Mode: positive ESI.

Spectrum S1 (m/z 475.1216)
strong (>30%): 174.0993 191.1064 [C12H15O2+] 192.1098
medium (5-30%): 85.0289 [C4H5O2+] 91.0546 [C7H7+] 105.0185 [C3H5O4+] 109.0286 [C6H5O2+] 127.0391 [C6H7O3+] 145.1011 [C11H13+] 146.1045 173.0960 [C12H13O+] 431.1313 [C20H24NaO9+ loss of CO2] 475.1214 [C21H24NaO11+ (precursor)]
weak (<5%): 69.0341 81.0341 86.0322 87.0081 92.0580 97.0288 [C5H5O2+] 99.0444 105.0700 106.0735 110.0320 128.0423 135.0440 145.0494 [C6H9O4+] 146.0526 147.1168 148.1199 159.0283 165.0911 213.0386 227.0674 231.0488 [C7H12NaO7+] 232.0530 389.1212
Identity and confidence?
Ion C21H24NaO11+, likely [M+Na]+ of C21H24O11; structure open. This scan alone may not settle the call. Retention 5.3 min.
Structure candidates for C21H24O11 [M+Na]+, most likely first: 7-Hydroxybutylidenephthalide 7-(6-malonylglucoside), CCCC=C1OC(=O)c2c(OC3OC(COC(=O)CC(=O)O)C(O)C(O)C3O)cccc21, p=30% | something else, p=70%

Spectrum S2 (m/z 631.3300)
strong (>30%): 587.3405 [C28H52NaO11+ loss of CO2] 631.3305 [C29H52NaO13+ (precursor)]
medium (5-30%): 383.2759 [C20H40NaO5+] 545.3278
weak (<5%): 58.9580 68.9668 104.9587 113.8616 209.8268 261.1512 289.0497 335.0972 [C13H19O10+] 335.1324 [C12H24NaO9+] 335.1773 335.7599 366.2583 409.8939 489.8032 527.3206
What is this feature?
Ion C29H52NaO13+, likely [M+Na]+ of C29H52O13; structure open. Retention 5.4 min.

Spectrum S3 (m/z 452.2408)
strong (>30%): 104.1073 [C5H14NO+] 184.0733 [C5H15NO4P+] 452.2401 [C20H39NO8P+ (precursor)]
medium (5-30%): 86.0969 [C5H12N+] 434.2301 [C20H37NO7P+ loss of H2O]
weak (<5%): 60.0817 124.9999 149.1329 258.1099 269.1754 375.1559
What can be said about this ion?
Ion C20H39NO8P+, likely [M+H]+ of C20H38NO8P; structure open. Retention 5.3 min.

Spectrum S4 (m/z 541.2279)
strong (>30%): 67.0549 [C5H7+] 109.1015 [C8H13+] 127.1119 [C8H15O+]
medium (5-30%): 55.0550 [C4H7+] 57.0343 [C3H5O+] 79.0548 [C6H7+] 81.0340 [C5H5O+] 81.0705 [C6H9+] 85.0289 [C4H5O2+] 91.0547 [C7H7+] 93.0703 [C7H9+] 95.0860 [C7H11+] 105.0338 [C7H5O+] 105.0701 [C8H9+] 107.0493 [C7H7O+] 107.0858 [C8H11+] 109.0286 [C6H5O2+] 113.0965 [C7H13O+] 117.0699 [C9H9+] 119.0492 [C8H7O+] 119.0858 [C9H11+] 121.1013 [C9H13+] 127.0389 [C6H7O3+] 129.0698 [C10H9+] 131.0491 [C9H7O+] 131.0857 [C10H11+] 133.0652 [C9H9O+] 137.0592 [C8H9O2+] 139.1117 [C9H15O+] 145.0646 [C10H9O+] 145.1010 [C11H13+] 155.0855 [C12H11+] 157.1221 [C9H17O2+] 167.0856 [C13H11+] 169.1013 [C13H13+] 257.1535 [C17H21O2+]
What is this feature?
Best ion formula, uncertain: C26H37O12+. Retention 5.3 min.

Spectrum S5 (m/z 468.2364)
strong (>30%): 104.1074 [C5H14NO+] 184.0733 [C5H15NO4P+] 468.2358 [C20H39NO9P+ (precursor)]
medium (5-30%): 86.0968 [C5H12N+] 335.0709 335.1063 450.2261 [C20H37NO8P+ loss of H2O]
weak (<5%): 62.0952 85.0290 97.1039 123.8542 335.1419 355.9881 366.9741 449.0874
Identity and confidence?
A weak lead: LPC 12:2;O2, C20H38NO9P, [M+H]+. Retention 5.1 min.

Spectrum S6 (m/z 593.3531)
strong (>30%): 81.0704 [C6H9+] 95.0859 [C7H11+] 123.1171 [C9H15+] 127.0390 [C6H7O3+] 135.1171 [C10H15+] 137.1325 [C10H17+] 149.1323 [C11H17+] 153.1274 [C10H17O+] 291.2675 [C20H35O+] 309.2784 [C20H37O2+]
medium (5-30%): 69.0706 [C5H9+] 83.0861 [C6H11+] 85.0288 [C4H5O2+] 85.0653 [C5H9O+] 93.0704 [C7H9+] 97.1013 [C7H13+] 105.0187 [C3H5O4+] 107.0857 [C8H11+] 109.0287 [C6H5O2+] 109.1015 [C8H13+] 111.1171 [C8H15+] 121.1016 [C9H13+] 127.1119 [C8H15O+] 145.0493 [C6H9O4+] 155.1426 [C10H19O+] 163.1481 [C12H19+] 167.1429 [C11H19O+] 173.1537 [C10H21O2+] 213.0390 [C9H9O6+] 231.0498 [C9H11O7+] 239.2357 279.2679 [C19H35O+] 297.2789 [C19H37O2+] 305.0475 327.2892 [C20H39O3+] 345.3007 [C20H41O4+]
What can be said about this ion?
Best ion formula, uncertain: C29H53O12+. Retention 5.3 min.

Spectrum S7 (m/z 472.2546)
strong (>30%): 67.0549 [C5H7+] 81.0704 [C6H9+] 109.1015 [C8H13+] 127.1118 [C8H15O+] 131.0492 [C9H7O+]
medium (5-30%): 53.0394 [C4H5+] 69.0341 [C4H5O+] 79.0548 [C6H7+] 81.0341 [C5H5O+] 91.0548 [C7H7+] 93.0701 [C7H9+] 95.0860 [C7H11+] 103.0547 [C8H7+] 105.0337 [C7H5O+] 105.0702 [C8H9+] 117.0699 [C9H9+] 119.0493 [C8H7O+] 119.0857 [C9H11+] 121.1015 [C9H13+] 127.0390 [C6H7O3+] 129.0700 [C10H9+] 131.0850 [C10H11+] 139.1117 [C9H15O+] 141.0699 [C11H9+] 143.0854 [C11H11+] 145.0495 [C6H9O4+] 145.0647 [C10H9O+] 145.1010 [C11H13+] 147.0801 [C10H11O+] 149.0599 [C9H9O2+] 155.0855 [C12H11+] 157.1223 [C9H17O2+] 169.1008 [C13H13+] 171.0800 [C12H11O+] 189.0915 [C12H13O2+] 207.1017 [C12H15O3+]
What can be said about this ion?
Best ion formula, uncertain: C24H34N5O5+. The call may need more than this one scan. Retention 5.0 min.
Structure candidates for C24H33N5O5 [M+H]+, most likely first: CCC(C)C(NC(=O)CN)C(=O)N1CCCC1C(=O)NC(Cc1c[nH]c2ccccc12)C(=O)O (in silico), p=6% | CC(C)CC(NC(=O)CN)C(=O)N1CCCC1C(=O)NC(Cc1c[nH]c2ccccc12)C(=O)O (in silico), p=4% | something else, p=90%

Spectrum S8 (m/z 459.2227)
strong (>30%): 109.1013 [C8H13+] 119.0856 [C9H11+] 135.1167 [C10H15+] 175.1479 [C13H19+] 193.1585 [C13H21O+] 211.1689 [C13H23O2+]
medium (5-30%): 85.0288 [C4H5O2+] 95.0858 [C7H11+] 121.1012 [C9H13+] 123.0804 [C8H11O+] 127.0389 [C6H7O3+] 133.1011 [C10H13+] 137.0960 [C9H13O+] 149.1323 [C11H17+] 151.1480 [C11H19+]
weak (<5%): 69.0341 69.0705 81.0704 83.0496 83.0859 97.0287 99.0807 105.0184 105.0701 107.0857 [C8H11+] 109.0286 109.0649 111.0806 123.1168 145.0493 151.1116 153.1270 159.0286 165.1636 193.1216 231.0497
Identity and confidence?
[M+H]+ of C22H34O10; a weak lead is CC1=CC(=O)CC(C)(C)C1CCC(C)OC1OC(COC(=O)CC(=O)O)C(O)C(O)C1O or something close to it. Retention 5.1 min.
Structure candidates for C22H34O10 [M+H]+, most likely first: CC1=CC(=O)CC(C)(C)C1CCC(C)OC1OC(COC(=O)CC(=O)O)C(O)C(O)C1O, p=70% | something else, p=30%

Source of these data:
Organism or sample type: Levisticum officinale
Mass spectrometer: Orbitrap Fusion
Setting: botanical garden, adult live plants
Material: leaf
Data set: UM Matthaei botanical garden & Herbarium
